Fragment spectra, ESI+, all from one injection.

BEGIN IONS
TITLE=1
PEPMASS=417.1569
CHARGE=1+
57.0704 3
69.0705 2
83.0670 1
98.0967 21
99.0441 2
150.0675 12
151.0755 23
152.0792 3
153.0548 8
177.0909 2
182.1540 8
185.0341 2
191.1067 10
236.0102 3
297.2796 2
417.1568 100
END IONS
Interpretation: By mass alone: 153.0548 C8H9O3+, 99.0441 C5H7O2+, 98.0967 C6H12N+, 69.0705 C5H9+, 57.0704 C4H9+. Formula: undetermined. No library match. RT 9.8 min.

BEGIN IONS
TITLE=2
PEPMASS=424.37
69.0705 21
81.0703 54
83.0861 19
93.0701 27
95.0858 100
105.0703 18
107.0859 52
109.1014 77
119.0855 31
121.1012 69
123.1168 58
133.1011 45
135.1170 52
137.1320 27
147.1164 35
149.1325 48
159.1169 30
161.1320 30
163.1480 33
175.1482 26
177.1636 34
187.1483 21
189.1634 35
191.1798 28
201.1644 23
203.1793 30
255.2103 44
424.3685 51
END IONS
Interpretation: By mass alone: 163.1480 C12H19+, 161.1320 C12H17+, 159.1169 C12H15+, 149.1325 C11H17+, 147.1164 C11H15+, 137.1320 C10H17+, 135.1170 C10H15+, 133.1011 C10H13+, 123.1168 C9H15+, 119.0855 C9H11+, 109.1014 C8H13+, 107.0859 C8H11+, 105.0703 C8H9+, 95.0858 C7H11+, 93.0701 C7H9+, 83.0861 C6H11+, 81.0703 C6H9+, 69.0705 C5H9+. Formula: undetermined. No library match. RT 9.8 min.

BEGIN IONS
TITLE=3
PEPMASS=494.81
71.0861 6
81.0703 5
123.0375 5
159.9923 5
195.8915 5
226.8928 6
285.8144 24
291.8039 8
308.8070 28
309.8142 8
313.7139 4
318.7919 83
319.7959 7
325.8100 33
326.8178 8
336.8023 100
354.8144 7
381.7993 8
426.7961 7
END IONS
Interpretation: Likely inorganic or metal-containing ion. RT 9.8 min.

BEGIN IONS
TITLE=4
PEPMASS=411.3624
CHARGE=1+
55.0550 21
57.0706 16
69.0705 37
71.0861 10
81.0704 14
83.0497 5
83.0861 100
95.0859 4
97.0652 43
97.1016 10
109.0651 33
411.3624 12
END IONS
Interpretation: By mass alone: 109.0651 C7H9O+, 97.1016 C7H13+, 97.0652 C6H9O+, 83.0861 C6H11+, 81.0704 C6H9+, 71.0861 C5H11+, 69.0705 C5H9+, 57.0706 C4H9+, 55.0550 C4H7+. Formula: undetermined. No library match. RT 9.8 min.

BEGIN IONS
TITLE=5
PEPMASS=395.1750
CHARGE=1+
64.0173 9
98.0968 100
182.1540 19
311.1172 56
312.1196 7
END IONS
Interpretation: By mass alone: 98.0968 C6H12N+. Formula: undetermined. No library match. RT 9.8 min.

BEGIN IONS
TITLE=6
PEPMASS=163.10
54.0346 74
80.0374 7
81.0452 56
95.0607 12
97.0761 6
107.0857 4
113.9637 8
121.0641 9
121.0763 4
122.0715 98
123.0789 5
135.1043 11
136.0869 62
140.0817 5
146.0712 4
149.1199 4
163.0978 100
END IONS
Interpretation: By mass alone: 122.0715 C6H8N3+, 95.0607 C5H7N2+, 81.0452 C4H5N2+, 54.0346 C3H4N+. Formula: undetermined. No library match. RT 9.8 min.

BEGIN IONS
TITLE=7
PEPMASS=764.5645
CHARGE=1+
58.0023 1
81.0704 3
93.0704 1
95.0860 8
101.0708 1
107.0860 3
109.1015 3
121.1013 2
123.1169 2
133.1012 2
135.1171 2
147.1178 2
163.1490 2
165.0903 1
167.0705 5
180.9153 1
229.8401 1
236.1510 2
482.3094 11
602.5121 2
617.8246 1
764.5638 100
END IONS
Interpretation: By mass alone: 163.1490 C12H19+, 135.1171 C10H15+, 133.1012 C10H13+, 123.1169 C9H15+, 109.1015 C8H13+, 107.0860 C8H11+, 101.0708 C4H9N2O+, 95.0860 C7H11+, 93.0704 C7H9+, 81.0704 C6H9+. Formula: undetermined. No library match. RT 9.8 min.

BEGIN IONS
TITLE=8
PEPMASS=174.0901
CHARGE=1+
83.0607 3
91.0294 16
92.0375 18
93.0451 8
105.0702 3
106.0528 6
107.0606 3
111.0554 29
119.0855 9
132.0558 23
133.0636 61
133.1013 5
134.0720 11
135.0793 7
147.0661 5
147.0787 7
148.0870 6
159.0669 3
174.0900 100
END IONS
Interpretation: By mass alone: 132.0558 C7H6N3+, 119.0855 C9H11+. Formula: undetermined. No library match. RT 9.8 min.

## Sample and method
Sample origin: Euphorbiaceae
Mass spectrometer: Q-Exactive Plus
Study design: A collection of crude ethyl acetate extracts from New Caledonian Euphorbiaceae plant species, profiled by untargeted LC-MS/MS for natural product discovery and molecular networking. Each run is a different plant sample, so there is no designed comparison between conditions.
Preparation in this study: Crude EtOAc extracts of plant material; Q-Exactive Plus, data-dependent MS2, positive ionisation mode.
Extract: ethyl acetate
Setting: New Caledonia
Method: Q-Exactive Plus, ddMS2, positive mode
Material: plant crude extract
Title: New Caledonian Euphorbiaceae part1
